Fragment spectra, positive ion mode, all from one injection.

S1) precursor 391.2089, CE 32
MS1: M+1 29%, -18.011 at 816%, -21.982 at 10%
71.0854 2 C5H11+
100.9477 2
149.0234 26 C8H5O3+
167.0348 3 C8H7O4+
224.2758 2
265.1045 5 C12H18NaO5+
277.1011 4
373.1786 6
391.2081 100 precursor
ID: Likely formula C20H32O6 ([M+Na]+, ion C20H32NaO6+). Eluted at 11.5 min.
Chance of each structure for C20H32O6 [M+Na]+: 0.45 Rhomotoxin, CC1(O)CC23CC(O)C4(O)C(C5OC5C4(C)C)C(C)(O)C2CCC1C3O; 0.55 none of these

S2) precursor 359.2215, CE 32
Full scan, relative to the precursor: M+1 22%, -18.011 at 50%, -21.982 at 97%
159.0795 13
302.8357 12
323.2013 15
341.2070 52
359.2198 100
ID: Composition C22H31O4+; not identified further. Eluted at 11.5 min.

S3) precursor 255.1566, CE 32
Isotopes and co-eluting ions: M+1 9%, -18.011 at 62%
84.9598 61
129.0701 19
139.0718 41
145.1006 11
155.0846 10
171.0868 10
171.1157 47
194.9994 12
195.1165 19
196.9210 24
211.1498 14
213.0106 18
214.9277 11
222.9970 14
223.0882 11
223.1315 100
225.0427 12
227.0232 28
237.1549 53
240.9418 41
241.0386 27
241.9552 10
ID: Neutral losses: CH4O to 223.1315. Eluted at 11.6 min.

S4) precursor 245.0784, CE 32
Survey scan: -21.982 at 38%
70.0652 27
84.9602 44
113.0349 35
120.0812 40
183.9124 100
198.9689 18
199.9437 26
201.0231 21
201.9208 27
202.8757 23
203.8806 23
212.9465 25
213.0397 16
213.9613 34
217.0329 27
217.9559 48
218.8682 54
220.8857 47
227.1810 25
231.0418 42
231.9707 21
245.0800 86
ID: Fragments with one fitting formula: 113.0349 C4H5N2O2+, 70.0652 C4H8N+. Eluted at 11.6 min.

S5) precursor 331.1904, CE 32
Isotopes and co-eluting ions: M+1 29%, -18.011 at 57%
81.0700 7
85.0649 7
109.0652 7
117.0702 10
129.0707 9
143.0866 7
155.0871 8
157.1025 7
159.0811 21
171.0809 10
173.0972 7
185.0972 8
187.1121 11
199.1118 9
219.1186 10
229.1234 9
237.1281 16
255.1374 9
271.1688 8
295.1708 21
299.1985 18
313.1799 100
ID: Neutral losses: H2O to 313.1799. Fragments with one fitting formula: 117.0702 C9H9+, 109.0652 C7H9O+, 85.0649 C5H9O+, 81.0700 C6H9+. Eluted at 11.5 min.

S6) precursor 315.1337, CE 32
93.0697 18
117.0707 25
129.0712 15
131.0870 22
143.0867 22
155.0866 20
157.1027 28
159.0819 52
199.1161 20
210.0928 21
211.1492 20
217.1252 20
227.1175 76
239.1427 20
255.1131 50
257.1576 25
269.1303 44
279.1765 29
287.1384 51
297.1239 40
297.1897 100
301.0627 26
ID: Ion formula probably C17H19N2O4+. A better scan would help confirm this. The spectrum may be mixed. Eluted at 11.5 min.

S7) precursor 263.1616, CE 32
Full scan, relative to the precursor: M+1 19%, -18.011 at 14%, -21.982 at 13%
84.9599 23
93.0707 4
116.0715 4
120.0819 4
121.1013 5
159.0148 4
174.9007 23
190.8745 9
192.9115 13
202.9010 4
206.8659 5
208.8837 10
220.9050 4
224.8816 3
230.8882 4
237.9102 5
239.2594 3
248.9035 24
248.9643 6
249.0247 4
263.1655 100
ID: Likely inorganic or metal-containing ion. Eluted at 11.5 min.

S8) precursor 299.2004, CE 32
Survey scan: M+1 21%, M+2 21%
81.0696 4 C6H9+
93.0696 4 C7H9+
95.0851 3 C7H11+
117.0694 4 C9H9+
129.0698 7 C10H9+
131.0860 6 C10H11+
143.0856 8 C11H11+
145.1015 6 C11H13+
157.1010 6 C12H13+
159.1167 4 C12H15+
169.1016 5 C13H13+
171.1169 12 C13H15+
183.1169 9 C14H15+
185.1336 6 C14H17+
187.1130 4
199.1125 4 C14H15O+
201.1277 10 C14H17O+
263.1761 3
271.2070 5
281.0498 4
281.1889 14
299.2007 100 precursor
ID: Composition C20H27O2+; not identified further. Eluted at 11.5 min.
Chance of each structure for C20H30O4 [M+H-2H2O]+: 0.12 Prostaglandin J2, CCCCCC(O)C=CC1C(=O)C=CC1CC=CCCCC(=O)O; 0.88 none of these

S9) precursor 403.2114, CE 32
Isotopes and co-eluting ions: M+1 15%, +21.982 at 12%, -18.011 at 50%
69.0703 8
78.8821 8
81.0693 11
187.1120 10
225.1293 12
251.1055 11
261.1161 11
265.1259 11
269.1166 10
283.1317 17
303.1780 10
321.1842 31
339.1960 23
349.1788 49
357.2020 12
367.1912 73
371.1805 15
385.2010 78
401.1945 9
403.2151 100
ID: Neutral losses: H2O to 385.2010, 2 H2O to 367.1912, 3 H2O to 349.1788, CH2O2 + H2O to 339.1960. Fragments with one fitting formula: 81.0693 C6H9+, 69.0703 C5H9+. Eluted at 11.5 min.

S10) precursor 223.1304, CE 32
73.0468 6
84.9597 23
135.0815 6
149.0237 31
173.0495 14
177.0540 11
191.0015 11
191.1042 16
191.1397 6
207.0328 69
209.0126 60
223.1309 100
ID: Likely siloxane background ion. The spectrum may be mixed. Eluted at 11.5 min.

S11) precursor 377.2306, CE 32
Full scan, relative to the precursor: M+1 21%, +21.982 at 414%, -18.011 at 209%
55.0441 4
93.1228 5
149.9521 4
200.1629 5
341.2097 9
359.2213 34 C22H31O4+
377.2336 100 precursor
ID: Composition C22H33O5+; not identified further. A better scan would help confirm this. Eluted at 11.5 min.

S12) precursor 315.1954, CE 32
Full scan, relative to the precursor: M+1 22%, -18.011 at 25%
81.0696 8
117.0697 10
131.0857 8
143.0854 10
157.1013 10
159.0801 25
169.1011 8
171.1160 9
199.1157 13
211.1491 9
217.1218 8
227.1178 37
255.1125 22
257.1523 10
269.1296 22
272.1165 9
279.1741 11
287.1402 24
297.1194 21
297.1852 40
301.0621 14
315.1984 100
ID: Neutral losses: H2O to 297.1852, 2 H2O to 279.1741. Fragments with one fitting formula: 169.1011 C13H13+, 157.1013 C12H13+, 143.0854 C11H11+, 131.0857 C10H11+, 117.0697 C9H9+, 81.0696 C6H9+. Eluted at 11.5 min.

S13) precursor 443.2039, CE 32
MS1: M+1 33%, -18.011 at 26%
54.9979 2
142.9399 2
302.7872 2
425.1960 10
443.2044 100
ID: Composition C23H32NaO7+; not identified further. A better scan would help confirm this. Eluted at 11.5 min.

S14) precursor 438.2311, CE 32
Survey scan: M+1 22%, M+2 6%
79.0544 18 C6H7+
88.0396 15 C3H6NO2+
102.0374 12 C4H8NS+
117.0703 17 C9H9+
129.0705 25 C10H9+
131.0170 15 C5H7O2S+
131.0863 18 C10H11+
132.0115 21 C4H6NO2S+
134.0264 13 C4H8NO2S+
143.0869 19
148.0428 100 C5H10NO2S+
155.0862 17 C12H11+
157.1013 14 C12H13+
169.1023 19
183.1182 17
213.1630 16 C16H21+
239.1806 22
273.1840 28
299.2017 52 C20H27O2+
317.2101 15
420.2214 29 C23H34NO4S+
438.2291 73 precursor
ID: Likely formula C23H35NO5S ([M+H]+, ion C23H36NO5S+). Eluted at 11.5 min.

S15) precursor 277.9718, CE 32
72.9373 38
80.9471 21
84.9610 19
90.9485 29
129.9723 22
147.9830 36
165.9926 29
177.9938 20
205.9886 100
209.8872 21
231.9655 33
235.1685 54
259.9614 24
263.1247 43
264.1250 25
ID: Likely inorganic or metal-containing ion. Eluted at 11.5 min.

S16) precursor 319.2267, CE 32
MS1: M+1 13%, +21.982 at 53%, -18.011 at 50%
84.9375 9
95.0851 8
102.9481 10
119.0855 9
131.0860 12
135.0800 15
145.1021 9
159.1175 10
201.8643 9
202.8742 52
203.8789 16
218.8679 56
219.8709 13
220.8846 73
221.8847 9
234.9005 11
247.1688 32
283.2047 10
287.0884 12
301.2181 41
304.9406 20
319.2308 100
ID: Neutral losses: 2 H2O to 283.2047. Fragments with one fitting formula: 159.1175 C12H15+, 131.0860 C10H11+, 119.0855 C9H11+, 95.0851 C7H11+. Eluted at 11.5 min.

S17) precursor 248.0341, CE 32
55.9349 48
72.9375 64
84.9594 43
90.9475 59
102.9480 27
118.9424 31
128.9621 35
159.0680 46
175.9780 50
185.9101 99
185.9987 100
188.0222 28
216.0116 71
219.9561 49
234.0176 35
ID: Likely inorganic or metal-containing ion. Eluted at 11.6 min.

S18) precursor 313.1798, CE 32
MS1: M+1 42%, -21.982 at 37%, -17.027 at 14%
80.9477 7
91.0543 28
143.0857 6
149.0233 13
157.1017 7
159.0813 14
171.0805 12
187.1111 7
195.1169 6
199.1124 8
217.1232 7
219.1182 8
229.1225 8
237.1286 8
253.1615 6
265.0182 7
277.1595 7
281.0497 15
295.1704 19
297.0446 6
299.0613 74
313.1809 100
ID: Neutral losses: H2O to 295.1704. Fragments with one fitting formula: 157.1017 C12H13+, 143.0857 C11H11+, 91.0543 C7H7+. Eluted at 11.5 min.

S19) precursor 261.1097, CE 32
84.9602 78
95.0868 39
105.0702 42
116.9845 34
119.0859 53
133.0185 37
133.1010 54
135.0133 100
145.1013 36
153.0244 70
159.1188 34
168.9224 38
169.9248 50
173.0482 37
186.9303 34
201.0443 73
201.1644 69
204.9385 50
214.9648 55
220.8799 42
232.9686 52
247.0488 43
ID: Ion formula probably C13H18NaO4+. This spectrum alone may not be enough to confirm it. The spectrum may be mixed. Eluted at 11.6 min.

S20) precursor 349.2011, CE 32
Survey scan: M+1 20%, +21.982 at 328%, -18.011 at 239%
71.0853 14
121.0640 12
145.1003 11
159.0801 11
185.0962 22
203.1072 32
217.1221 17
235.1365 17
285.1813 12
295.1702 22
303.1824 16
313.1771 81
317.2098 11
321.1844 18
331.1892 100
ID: Composition C20H29O5+; not identified further. Eluted at 11.5 min.

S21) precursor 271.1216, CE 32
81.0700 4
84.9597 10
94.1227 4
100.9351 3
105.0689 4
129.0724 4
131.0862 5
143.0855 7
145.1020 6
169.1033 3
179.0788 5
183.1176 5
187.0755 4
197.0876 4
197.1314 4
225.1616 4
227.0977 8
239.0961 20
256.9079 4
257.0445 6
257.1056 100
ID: Likely metal adduct ion. Eluted at 11.5 min.

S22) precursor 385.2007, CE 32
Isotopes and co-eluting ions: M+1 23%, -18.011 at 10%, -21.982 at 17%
80.9470 3
81.0702 3
109.0661 3
253.1221 4
265.1229 3
283.1325 24 C18H19O3+
321.1847 7
325.0841 3
329.7650 2
331.1705 3
349.1794 11
353.0935 3
353.1722 89 C20H26NaO4+
367.1952 18
371.0837 3
385.2004 100 precursor
ID: Likely formula C21H30O5 ([M+Na]+, ion C21H30NaO5+). Eluted at 11.5 min.

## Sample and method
Sample origin: Homo sapiens
Acquired on: Thermo Q Exactive HF-X Orbitrap
Study design: Pilot study testing the feasibility of untargeted metabolomics on human seminal plasma from a cohort on environmental effects on sperm and development. Samples are grouped by semen quality and live birth outcome, alongside NIST plasma reference material and pooled QC samples.
Birth outcome: Live birth
Clinical group: normal semen quality
Material: seminal plasma
This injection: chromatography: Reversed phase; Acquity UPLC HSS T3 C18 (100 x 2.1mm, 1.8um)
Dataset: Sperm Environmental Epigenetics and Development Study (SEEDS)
